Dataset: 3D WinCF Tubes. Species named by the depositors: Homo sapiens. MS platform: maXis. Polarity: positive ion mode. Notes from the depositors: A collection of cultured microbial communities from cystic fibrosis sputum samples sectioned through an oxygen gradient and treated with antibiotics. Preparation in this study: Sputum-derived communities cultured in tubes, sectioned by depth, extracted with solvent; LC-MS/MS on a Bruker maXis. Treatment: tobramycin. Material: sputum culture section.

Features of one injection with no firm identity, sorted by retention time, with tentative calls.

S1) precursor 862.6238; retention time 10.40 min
STRONG [>50%] | 520.5100 [C34H66NO2+] 264.2701
MEDIUM [10-50%] | 845.6279 844.6088 [C46H86NO12+ (H2O lost)] 725.5660 522.5107 521.5141 505.5237 504.5234 502.5015 282.2809 265.2720 184.0729 131.0325 [C5H7O4+]
Ion C46H88NO13+, likely [M+H]+ of C46H87NO13; structure open. Class: Sphingolipids. Estimated probability 0.99.

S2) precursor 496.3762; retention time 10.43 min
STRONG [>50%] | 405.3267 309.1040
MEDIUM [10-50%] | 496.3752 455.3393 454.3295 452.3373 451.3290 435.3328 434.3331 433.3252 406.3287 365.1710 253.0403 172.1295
Composition C30H51NNaO3+; not identified further. Another ion of the same compound would help confirm this. Much of the strong signal is not assigned to this ion.

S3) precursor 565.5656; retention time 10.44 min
STRONG [>50%] | 310.3117 [C20H40NO+] 282.2792 [C18H36NO+]
MEDIUM [10-50%] | 327.3369 [C20H43N2O+] 311.3138 309.3250 [C20H41N2+] 300.3043 299.3076 283.2847 281.2935 [C18H37N2+]
WEAK [<10%] | 565.5604 [C36H73N2O2+ precursor] 563.3756 312.3177 284.2849 208.2569
[M+H]+ of C36H72N2O2; probably N-[2-(hexadecanoylamino)ethyl]octadecanamide, CCCCCCCCCCCCCCCCCC(=O)NCCNC(=O)CCCCCCCCCCCCCCC or a near isomer. Estimated probability 0.71.
Possible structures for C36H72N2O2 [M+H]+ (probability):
- N-[2-(hexadecanoylamino)ethyl]octadecanamide, CCCCCCCCCCCCCCCCCC(=O)NCCNC(=O)CCCCCCCCCCCCCCC (71%)
- other (29%)

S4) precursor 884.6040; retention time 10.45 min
STRONG [>50%] | 884.6061 [C46H87NNaO13+ precursor]
MEDIUM [10-50%] | 305.9797 184.0777
WEAK [<10%] | 882.4898 881.4906 828.4834 476.3711 316.8483 309.0941 294.1943 286.6838 234.1631 230.1489 [C13H21NNaO+] 141.1431
Probably Hex2Cer 34:1;O2, C46H87NO13, as [M+Na]+. Another ion of the same compound would help confirm this. Estimated probability 0.83.

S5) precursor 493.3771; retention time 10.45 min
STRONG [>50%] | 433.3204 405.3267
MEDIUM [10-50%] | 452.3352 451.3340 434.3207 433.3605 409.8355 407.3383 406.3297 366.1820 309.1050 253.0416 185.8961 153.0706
Tentative formulas, best first: C32H49N2O2+ (score 0.18, explains 52%). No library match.

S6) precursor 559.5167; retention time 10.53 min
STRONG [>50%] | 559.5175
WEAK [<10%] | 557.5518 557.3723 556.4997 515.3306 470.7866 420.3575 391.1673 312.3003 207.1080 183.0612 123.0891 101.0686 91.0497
Best ion formula, uncertain: C34H68N2NaO2+. Another ion of the same compound would help confirm this.

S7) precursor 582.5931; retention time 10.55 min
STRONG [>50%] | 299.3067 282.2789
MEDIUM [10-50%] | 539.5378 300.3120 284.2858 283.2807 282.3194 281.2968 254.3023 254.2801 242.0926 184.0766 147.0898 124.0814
Composition C36H76N3O2+; not identified further. Another ion of the same compound would help confirm this.

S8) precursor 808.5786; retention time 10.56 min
STRONG [>50%] | 808.5840 [C44H84NNaO8P+ precursor] 184.0729
MEDIUM [10-50%] | 805.6088 805.5204 804.6032 750.5058 [C40H74NNaO8P+ (C4H10 lost)] 749.5129 [C41H75NaO8P+ (C3H9N lost)] 628.5356 626.5125 625.5178 603.5375 [C39H71O4+] 185.0760 146.9843 [C4H4O4P+] 117.0902 [C6H13O2+]
Best ion formula, uncertain: C44H84NNaO8P+. Estimated probability 0.57.

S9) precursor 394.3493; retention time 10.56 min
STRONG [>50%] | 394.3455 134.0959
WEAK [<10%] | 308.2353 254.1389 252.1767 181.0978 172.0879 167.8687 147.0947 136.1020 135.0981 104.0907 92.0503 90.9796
Composition C28H44N+; not identified further. This scan alone may not settle the call.

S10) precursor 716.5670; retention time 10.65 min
STRONG [>50%] | 518.4914 [C34H64NO2+] 264.2681 [C18H34N+]
MEDIUM [10-50%] | 605.5637 604.5237 [C38H70NO4+] 536.5054 [C34H66NO3+] 520.5033 [C34H66NO2+] 519.5074 [C35H67O2+] 506.4976 282.2798 [C18H36NO+] 265.2710 252.2672 [C17H34N+] 247.2391 [C18H31+] 184.0748 121.0970
Ion C40H78NO9+, likely [M+H]+ of C40H77NO9; structure open. Class: Sphingolipids. Estimated probability 0.99.

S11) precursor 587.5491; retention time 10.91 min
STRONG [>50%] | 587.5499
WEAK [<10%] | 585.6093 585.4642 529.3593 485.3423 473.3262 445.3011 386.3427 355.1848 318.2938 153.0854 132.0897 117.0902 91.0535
Best ion formula, uncertain: C36H72N2NaO2+. Another ion of the same compound would help confirm this.

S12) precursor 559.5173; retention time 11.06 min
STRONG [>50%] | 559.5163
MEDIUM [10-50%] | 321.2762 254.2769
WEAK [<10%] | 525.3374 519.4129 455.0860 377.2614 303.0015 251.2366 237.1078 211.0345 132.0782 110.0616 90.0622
Composition C34H68N2NaO2+; not identified further. Another ion of the same compound would help confirm this.

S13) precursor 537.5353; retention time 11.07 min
STRONG [>50%] | 282.2789 [C18H36NO+]
MEDIUM [10-50%] | 299.3035 [C18H39N2O+] 283.2858 281.2928 [C18H37N2+] 85.0313
WEAK [<10%] | 376.3430 321.0802 309.0907 306.3150 [C21H40N+] 301.3168 283.3480 280.8440 230.1741 222.9751
Best ion formula, uncertain: C34H69N2O2+. Estimated probability 0.59.
Possible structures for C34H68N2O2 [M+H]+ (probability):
- N-[2-(hexadecanoylamino)ethyl]hexadecanamide, CCCCCCCCCCCCCCCC(=O)NCCNC(=O)CCCCCCCCCCCCCCC (20%)
- 2-hexyl-N-[2-(2-hexyldecanoylamino)ethyl]decanamide, CCCCCCCCC(CCCCCC)C(=O)NCCNC(=O)C(CCCCCC)CCCCCCCC (4%)
- other (76%)

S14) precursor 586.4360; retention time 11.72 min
STRONG [>50%] | 530.3730 [C34H48N3O2+ (C4H8 lost)] 474.3117 [C30H40N3O2+]
MEDIUM [10-50%] | 586.4385 [C38H56N3O2+ precursor] 531.3762 475.3178 459.3240 [C32H43O2+] 418.2870 [C27H36N3O+] 418.2476 [C26H32N3O2+] 362.1948 295.1910 287.1554 [C20H19N2+] 190.9304 123.0230 87.0394
Best ion formula, uncertain: C38H56N3O2+. Estimated probability 0.54.

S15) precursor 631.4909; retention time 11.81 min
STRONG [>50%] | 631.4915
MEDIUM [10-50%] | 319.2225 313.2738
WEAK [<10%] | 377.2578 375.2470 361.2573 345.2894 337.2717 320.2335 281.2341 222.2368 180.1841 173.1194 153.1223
Best ion formula, uncertain: C39H67O6+. This scan alone may not settle the call.
